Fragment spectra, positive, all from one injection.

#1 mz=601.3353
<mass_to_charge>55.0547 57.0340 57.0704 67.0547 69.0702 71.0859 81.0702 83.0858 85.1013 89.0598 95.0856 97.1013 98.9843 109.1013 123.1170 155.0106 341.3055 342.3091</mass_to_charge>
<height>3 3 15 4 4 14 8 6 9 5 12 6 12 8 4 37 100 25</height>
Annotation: Likely the lipid LPI 18:0 (C27H53O12P, [M+H]+). Retention 5.5 min.
Peak formulas, by exact mass: m/z 57.0704 C4H9+; m/z 69.0702 C5H9+; m/z 71.0859 C5H11+; m/z 81.0702 C6H9+; m/z 83.0858 C6H11+; m/z 85.1013 C6H13+; m/z 89.0598 C4H9O2+; m/z 95.0856 C7H11+; m/z 97.1013 C7H13+; m/z 98.9843 H4O4P+; m/z 109.1013 C8H13+; m/z 155.0106 C3H8O5P+; m/z 341.3055 C21H41O3+

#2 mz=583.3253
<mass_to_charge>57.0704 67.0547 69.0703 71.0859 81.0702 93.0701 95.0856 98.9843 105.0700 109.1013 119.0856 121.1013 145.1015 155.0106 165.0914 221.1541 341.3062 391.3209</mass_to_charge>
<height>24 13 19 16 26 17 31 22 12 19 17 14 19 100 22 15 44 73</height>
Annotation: Likely the lipid LPI 18:0 (C27H53O12P, [M+H-H2O]+). A better scan would help confirm this. Retention 5.5 min.
Peak formulas, by exact mass: m/z 57.0704 C4H9+; m/z 67.0547 C5H7+; m/z 69.0703 C5H9+; m/z 71.0859 C5H11+; m/z 81.0702 C6H9+; m/z 93.0701 C7H9+; m/z 95.0856 C7H11+; m/z 98.9843 H4O4P+; m/z 105.0700 C8H9+; m/z 109.1013 C8H13+; m/z 119.0856 C9H11+; m/z 121.1013 C9H13+; m/z 145.1015 C11H13+; m/z 155.0106 C3H8O5P+; m/z 165.0914 C10H13O2+; m/z 221.1541 C14H21O2+; m/z 341.3062 C21H41O3+; m/z 391.3209 C25H43O3+

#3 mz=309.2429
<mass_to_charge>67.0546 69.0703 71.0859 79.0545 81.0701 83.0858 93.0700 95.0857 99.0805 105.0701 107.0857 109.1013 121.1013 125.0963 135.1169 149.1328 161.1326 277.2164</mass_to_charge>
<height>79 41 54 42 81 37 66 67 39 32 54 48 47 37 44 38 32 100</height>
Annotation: Tentatively the lipid FA 18:3;O methyl ester (C19H32O3, [M+H]+). Retention 5.6 min.
Peak formulas, by exact mass: m/z 67.0546 C5H7+; m/z 69.0703 C5H9+; m/z 71.0859 C5H11+; m/z 79.0545 C6H7+; m/z 81.0701 C6H9+; m/z 83.0858 C6H11+; m/z 93.0700 C7H9+; m/z 95.0857 C7H11+; m/z 99.0805 C6H11O+; m/z 105.0701 C8H9+; m/z 107.0857 C8H11+; m/z 109.1013 C8H13+; m/z 121.1013 C9H13+; m/z 125.0963 C8H13O+; m/z 135.1169 C10H15+; m/z 149.1328 C11H17+; m/z 161.1326 C12H17+; m/z 277.2164 C18H29O2+ (CH4O lost)

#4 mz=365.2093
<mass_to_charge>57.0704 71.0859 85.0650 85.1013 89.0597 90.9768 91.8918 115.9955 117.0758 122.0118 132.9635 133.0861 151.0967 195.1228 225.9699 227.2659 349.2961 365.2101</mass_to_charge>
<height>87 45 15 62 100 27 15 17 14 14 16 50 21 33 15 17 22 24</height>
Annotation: Likely formula C19H34O4 ([M+K]+, ion C19H34KO4+). This ion alone may not settle the call. Retention 5.6 min.
Peak formulas, by exact mass: m/z 57.0704 C4H9+; m/z 71.0859 C5H11+; m/z 85.0650 C5H9O+; m/z 85.1013 C6H13+; m/z 151.0967 C6H15O4+; m/z 365.2101 C19H34KO4+ precursor

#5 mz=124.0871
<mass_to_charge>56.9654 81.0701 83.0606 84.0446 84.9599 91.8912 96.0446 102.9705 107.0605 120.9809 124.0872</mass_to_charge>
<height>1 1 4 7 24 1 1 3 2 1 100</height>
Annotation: Ion formula probably C6H10N3+. This spectrum alone may not be enough to confirm it. Retention 5.6 min.

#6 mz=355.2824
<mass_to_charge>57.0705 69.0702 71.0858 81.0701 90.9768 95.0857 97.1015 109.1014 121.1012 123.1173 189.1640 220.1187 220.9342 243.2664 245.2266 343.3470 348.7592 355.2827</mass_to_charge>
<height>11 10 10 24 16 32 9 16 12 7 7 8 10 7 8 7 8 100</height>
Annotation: By mass alone: 123.1173 C9H15+, 121.1012 C9H13+, 109.1014 C8H13+, 97.1015 C7H13+, 95.0857 C7H11+, 81.0701 C6H9+, 71.0858 C5H11+, 69.0702 C5H9+, 57.0705 C4H9+. Formula: undetermined. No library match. Retention 5.6 min.

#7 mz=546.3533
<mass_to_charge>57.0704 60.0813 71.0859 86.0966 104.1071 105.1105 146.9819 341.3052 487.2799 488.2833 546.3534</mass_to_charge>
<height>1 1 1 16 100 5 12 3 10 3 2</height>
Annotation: Likely formula C26H54NO7P ([M+Na]+, ion C26H54NNaO7P+). Likely class: Glycerophospholipids. Retention 5.6 min.
Peak formulas, by exact mass: m/z 86.0966 C5H12N+; m/z 104.1071 C5H14NO+; m/z 146.9819 C2H5NaO4P+; m/z 487.2799 C23H45NaO7P+ (C3H9N lost); m/z 546.3534 C26H54NNaO7P+ precursor

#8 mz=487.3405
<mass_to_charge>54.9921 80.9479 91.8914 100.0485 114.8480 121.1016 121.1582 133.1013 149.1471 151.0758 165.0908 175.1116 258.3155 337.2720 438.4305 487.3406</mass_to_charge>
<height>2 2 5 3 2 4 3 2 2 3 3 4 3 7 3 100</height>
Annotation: Ion formula probably C28H48NaO5+. A better scan would help confirm this. Retention 5.6 min.

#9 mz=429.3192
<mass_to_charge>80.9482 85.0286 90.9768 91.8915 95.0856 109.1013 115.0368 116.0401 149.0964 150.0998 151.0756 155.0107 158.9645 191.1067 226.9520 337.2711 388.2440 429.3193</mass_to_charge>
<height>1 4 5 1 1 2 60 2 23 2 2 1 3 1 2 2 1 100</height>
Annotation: Likely formula C22H46O6 ([M+Na]+, ion C22H46NaO6+). Retention 5.6 min.
Peak formulas, by exact mass: m/z 85.0286 C4H5O2+; m/z 115.0368 C3H8NaO3+; m/z 149.0964 C10H13O+; m/z 429.3193 C22H46NaO6+ precursor

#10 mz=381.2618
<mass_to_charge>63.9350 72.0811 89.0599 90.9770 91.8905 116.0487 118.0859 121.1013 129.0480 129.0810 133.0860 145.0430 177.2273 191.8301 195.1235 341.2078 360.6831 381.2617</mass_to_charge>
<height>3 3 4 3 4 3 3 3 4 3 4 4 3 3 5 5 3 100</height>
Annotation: Ion formula C20H38NaO5+; adduct and structure open. This ion alone may not settle the call. Retention 5.6 min.

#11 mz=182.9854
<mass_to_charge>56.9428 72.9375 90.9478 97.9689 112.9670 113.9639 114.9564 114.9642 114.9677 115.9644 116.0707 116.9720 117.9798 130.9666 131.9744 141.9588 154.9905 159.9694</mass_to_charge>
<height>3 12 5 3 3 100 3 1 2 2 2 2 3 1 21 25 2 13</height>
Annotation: Reads as inorganic or metal-containing ion. Retention 5.6 min.

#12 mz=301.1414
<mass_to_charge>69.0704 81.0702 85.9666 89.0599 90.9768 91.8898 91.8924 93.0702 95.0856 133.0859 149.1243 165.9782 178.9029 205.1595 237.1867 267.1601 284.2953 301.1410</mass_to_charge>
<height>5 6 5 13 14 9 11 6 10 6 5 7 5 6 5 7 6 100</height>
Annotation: Ion formula probably C16H22NaO4+. A better scan would help confirm this. Retention 5.7 min.

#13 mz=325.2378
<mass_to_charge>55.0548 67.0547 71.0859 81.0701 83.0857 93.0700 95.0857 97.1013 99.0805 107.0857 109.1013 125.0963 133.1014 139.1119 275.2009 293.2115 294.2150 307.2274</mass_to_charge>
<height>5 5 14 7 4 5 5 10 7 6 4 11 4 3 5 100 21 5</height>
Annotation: Tentatively the lipid FA 18:3;O2 methyl ester (C19H32O4, [M+H]+). Retention 5.7 min.
Peak formulas, by exact mass: m/z 55.0548 C4H7+; m/z 67.0547 C5H7+; m/z 71.0859 C5H11+; m/z 81.0701 C6H9+; m/z 93.0700 C7H9+; m/z 95.0857 C7H11+; m/z 97.1013 C7H13+; m/z 99.0805 C6H11O+; m/z 107.0857 C8H11+; m/z 125.0963 C8H13O+; m/z 275.2009 C18H27O2+ (CH6O2 lost); m/z 293.2115 C18H29O3+ (CH4O lost); m/z 307.2274 C19H31O3+ (H2O lost)

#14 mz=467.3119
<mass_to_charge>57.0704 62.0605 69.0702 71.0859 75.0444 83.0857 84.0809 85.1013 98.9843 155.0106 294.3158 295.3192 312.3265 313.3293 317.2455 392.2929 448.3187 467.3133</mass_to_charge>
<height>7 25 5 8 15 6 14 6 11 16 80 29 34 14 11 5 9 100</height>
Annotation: By mass alone: 85.1013 C6H13+, 84.0809 C5H10N+, 83.0857 C6H11+, 75.0444 C3H7O2+, 71.0859 C5H11+, 69.0702 C5H9+, 62.0605 C2H8NO+, 57.0704 C4H9+. Often a marker: 84.0809 (lysine or pipecolate immonium); isomers are possible. Formula: undetermined. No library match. Retention 5.7 min.

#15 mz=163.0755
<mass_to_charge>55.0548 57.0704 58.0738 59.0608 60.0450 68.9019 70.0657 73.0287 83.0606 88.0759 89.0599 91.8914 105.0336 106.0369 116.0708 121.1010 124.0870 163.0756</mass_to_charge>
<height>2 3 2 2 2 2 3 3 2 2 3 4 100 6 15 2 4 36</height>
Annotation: Likely formula C10H10O2 ([M+H]+, ion C10H11O2+). A better scan would help confirm this. Retention 5.7 min.
Peak formulas, by exact mass: m/z 105.0336 C7H5O+ (C3H6O lost); m/z 163.0756 C10H11O2+ precursor
Possible structures for C10H10O2 [M+H]+ (probability): Benzoylacetone, CC(=O)CC(=O)c1ccccc1, p=0.34; 1-(7-methoxycyclohepta-1,3,4,6-tetraen-1-yl)ethanone, COC1=CC=C=CC=C1C(C)=O, p=0.12; Allyl benzoate, C=CCOC(=O)c1ccccc1, p=0.10; something else, p=0.44

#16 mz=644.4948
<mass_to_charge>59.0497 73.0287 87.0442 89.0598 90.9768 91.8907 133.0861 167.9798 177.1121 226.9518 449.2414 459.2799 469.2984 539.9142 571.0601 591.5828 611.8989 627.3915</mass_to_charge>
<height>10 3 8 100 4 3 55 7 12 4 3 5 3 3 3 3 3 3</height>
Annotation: Likely formula C32H66O11 ([M+NH4]+, ion C32H70NO11+). Retention 5.7 min.
Peak formulas, by exact mass: m/z 59.0497 C3H7O+; m/z 87.0442 C4H7O2+; m/z 89.0598 C4H9O2+; m/z 133.0861 C6H13O3+; m/z 177.1121 C8H17O4+; m/z 459.2799 C20H43O11+
Possible structures for C32H66O11 [M+NH4]+ (probability): CCCCCCCCCCCCOCCOCCOCCOCCOCCOCCOCCOCCOCCOCCO, p=0.37; CC(C)CC(C)CC(CC(C)C)OCCOCCOCCOCCOCCOCCOCCOCCOCCOCCO, p=0.06; CCCCCCCCCCC(C)OCCOCCOCCOCCOCCOCCOCCOCCOCCOCCO (in silico), p=0.04; something else, p=0.53

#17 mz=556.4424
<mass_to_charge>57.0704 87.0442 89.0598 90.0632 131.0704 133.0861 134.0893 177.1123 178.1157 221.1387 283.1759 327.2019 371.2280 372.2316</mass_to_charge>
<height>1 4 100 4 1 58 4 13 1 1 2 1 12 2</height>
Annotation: [M+NH4]+ of C28H58O9; probably Octaethylene glycol monododecyl ether, CCCCCCCCCCCCOCCOCCOCCOCCOCCOCCOCCOCCO or a near isomer. Retention 5.8 min.
Peak formulas, by exact mass: m/z 89.0598 C4H9O2+; m/z 133.0861 C6H13O3+; m/z 177.1123 C8H17O4+; m/z 371.2280 C16H35O9+
Possible structures for C28H58O9 [M+NH4]+ (probability): Octaethylene glycol monododecyl ether, CCCCCCCCCCCCOCCOCCOCCOCCOCCOCCOCCOCCO, p=0.74; something else, p=0.26

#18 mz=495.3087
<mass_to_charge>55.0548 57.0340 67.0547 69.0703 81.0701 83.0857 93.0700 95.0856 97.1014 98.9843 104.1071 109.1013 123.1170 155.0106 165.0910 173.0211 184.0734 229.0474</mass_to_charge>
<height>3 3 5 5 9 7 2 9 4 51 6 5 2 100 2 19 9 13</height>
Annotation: Likely formula C24H47O8P ([M+H]+, ion C24H48O8P+). Likely class: Glycerophospholipids. Retention 5.8 min.
Peak formulas, by exact mass: m/z 67.0547 C5H7+; m/z 69.0703 C5H9+; m/z 81.0701 C6H9+; m/z 83.0857 C6H11+; m/z 95.0856 C7H11+; m/z 97.1014 C7H13+; m/z 98.9843 H4O4P+; m/z 109.1013 C8H13+; m/z 155.0106 C3H8O5P+; m/z 173.0211 C3H10O6P+; m/z 229.0474 C6H14O7P+

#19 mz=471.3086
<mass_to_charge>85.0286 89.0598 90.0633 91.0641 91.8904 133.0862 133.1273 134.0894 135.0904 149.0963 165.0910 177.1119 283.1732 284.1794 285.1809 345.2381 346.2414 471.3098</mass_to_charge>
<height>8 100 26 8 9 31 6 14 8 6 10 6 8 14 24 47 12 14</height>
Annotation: By mass alone: 149.0963 C10H13O+, 133.0862 C6H13O3+, 89.0598 C4H9O2+, 85.0286 C4H5O2+. Often a marker: 133.0862 (polyethylene glycol unit), 89.0598 (polyethylene glycol unit); isomers are possible. Formula: undetermined. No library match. Retention 5.8 min.

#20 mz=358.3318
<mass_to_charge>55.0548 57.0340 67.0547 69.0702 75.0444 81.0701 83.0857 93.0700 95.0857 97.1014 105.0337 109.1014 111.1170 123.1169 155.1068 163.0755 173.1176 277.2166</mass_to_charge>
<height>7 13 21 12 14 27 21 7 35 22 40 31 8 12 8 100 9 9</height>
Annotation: Likely formula C21H40O3 ([M+NH4]+, ion C21H44NO3+). Retention 5.8 min.
Peak formulas, by exact mass: m/z 55.0548 C4H7+; m/z 57.0340 C3H5O+; m/z 67.0547 C5H7+; m/z 69.0702 C5H9+; m/z 75.0444 C3H7O2+; m/z 81.0701 C6H9+; m/z 83.0857 C6H11+; m/z 93.0700 C7H9+; m/z 95.0857 C7H11+; m/z 97.1014 C7H13+; m/z 109.1014 C8H13+; m/z 111.1170 C8H15+; m/z 123.1169 C9H15+; m/z 155.1068 C9H15O2+; m/z 173.1176 C9H17O3+

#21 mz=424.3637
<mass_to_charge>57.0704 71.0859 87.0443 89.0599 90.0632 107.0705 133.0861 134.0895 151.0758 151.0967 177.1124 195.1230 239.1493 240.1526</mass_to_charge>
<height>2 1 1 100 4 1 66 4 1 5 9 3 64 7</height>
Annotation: [M+NH4]+ of C22H46O6; probably Laureth-5, CCCCCCCCCCCCOCCOCCOCCOCCOCCO or a near isomer. Likely class: Organooxygen compounds. Retention 5.8 min.
Peak formulas, by exact mass: m/z 151.0967 C6H15O4+; m/z 239.1493 C10H23O6+
Possible structures for C22H46O6 [M+NH4]+ (probability): Laureth-5, CCCCCCCCCCCCOCCOCCOCCOCCOCCO, p=0.49; CCCCCCCCCCC(C)OCCOCCOCCOCCOCCO, p=0.17; CCCCCCCCCC(CC)OCCOCCOCCOCCOCCO, p=0.09; CCCCCCCC(CCCC)OCCOCCOCCOCCOCCO, p=0.04; something else, p=0.21

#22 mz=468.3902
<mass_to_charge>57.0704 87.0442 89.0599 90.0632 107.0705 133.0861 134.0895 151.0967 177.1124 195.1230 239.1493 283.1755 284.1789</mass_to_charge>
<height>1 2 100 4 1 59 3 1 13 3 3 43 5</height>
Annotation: Likely formula C24H50O7 ([M+NH4]+, ion C24H54NO7+). Likely class: Organooxygen compounds. Retention 5.8 min.
Peak formulas, by exact mass: m/z 283.1755 C12H27O7+
Possible structures for C24H50O7 [M+NH4]+ (probability): Hexaethylene glycol monododecyl ether, CCCCCCCCCCCCOCCOCCOCCOCCOCCOCCO, p=0.38; CCCCCCCCCCC(C)OCCOCCOCCOCCOCCOCCO (in silico), p=0.05; something else, p=0.57

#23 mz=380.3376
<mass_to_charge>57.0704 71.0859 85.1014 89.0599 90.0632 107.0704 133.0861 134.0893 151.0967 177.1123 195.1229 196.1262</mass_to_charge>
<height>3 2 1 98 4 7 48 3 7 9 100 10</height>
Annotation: Tentatively 3,6,9,12-Tetraoxatetracosan-1-ol, CCCCCCCCCCCCOCCOCCOCCOCCO or a related isomer (C20H42O5, [M+NH4]+). Likely class: Organooxygen compounds. Retention 5.8 min.
Peak formulas, by exact mass: m/z 107.0704 C4H11O3+; m/z 151.0967 C6H15O4+; m/z 195.1229 C8H19O5+
Possible structures for C20H42O5 [M+NH4]+ (probability): 3,6,9,12-Tetraoxatetracosan-1-ol, CCCCCCCCCCCCOCCOCCOCCOCCO, p=0.69; 2-[2-[2-(2-dodecan-2-yloxyethoxy)ethoxy]ethoxy]ethanol, CCCCCCCCCCC(C)OCCOCCOCCOCCO, p=0.09; 2-[2-[2-(2-dodecan-3-yloxyethoxy)ethoxy]ethoxy]ethanol, CCCCCCCCCC(CC)OCCOCCOCCOCCO, p=0.06; something else, p=0.16

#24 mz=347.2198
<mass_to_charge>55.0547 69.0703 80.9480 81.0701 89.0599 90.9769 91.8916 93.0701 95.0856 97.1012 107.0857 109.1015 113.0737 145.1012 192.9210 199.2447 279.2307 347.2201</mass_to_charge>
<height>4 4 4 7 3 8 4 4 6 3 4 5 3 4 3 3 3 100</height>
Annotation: Likely formula C19H32O4 ([M+Na]+, ion C19H32NaO4+). A better scan would help confirm this. Retention 5.9 min.
Peak formulas, by exact mass: m/z 55.0547 C4H7+; m/z 69.0703 C5H9+; m/z 81.0701 C6H9+; m/z 93.0701 C7H9+; m/z 95.0856 C7H11+; m/z 97.1012 C7H13+; m/z 107.0857 C8H11+; m/z 109.1015 C8H13+; m/z 145.1012 C11H13+; m/z 347.2201 C19H32NaO4+ precursor

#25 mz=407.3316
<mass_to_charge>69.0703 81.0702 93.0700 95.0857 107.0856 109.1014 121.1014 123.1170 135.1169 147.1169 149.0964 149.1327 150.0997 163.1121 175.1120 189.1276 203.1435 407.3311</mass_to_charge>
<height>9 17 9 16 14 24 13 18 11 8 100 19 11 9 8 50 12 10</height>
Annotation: Ion formula probably C29H43O+. This ion alone may not settle the call. Retention 5.9 min.
Peak formulas, by exact mass: m/z 69.0703 C5H9+; m/z 81.0702 C6H9+; m/z 93.0700 C7H9+; m/z 95.0857 C7H11+; m/z 107.0856 C8H11+; m/z 109.1014 C8H13+; m/z 121.1014 C9H13+; m/z 123.1170 C9H15+; m/z 135.1169 C10H15+; m/z 147.1169 C11H15+; m/z 149.0964 C10H13O+; m/z 149.1327 C11H17+; m/z 163.1121 C11H15O+; m/z 175.1120 C12H15O+; m/z 189.1276 C13H17O+; m/z 203.1435 C14H19O+; m/z 407.3311 C29H43O+ precursor

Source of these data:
Organism: Mus musculus
Instrument: Q Exactive
Method: C18 positive mode DDA Q Exactive
Material: feces
Dataset: Maternal Infant Mouse Antibiotics
Tags: antibiotics, milk
MassIVE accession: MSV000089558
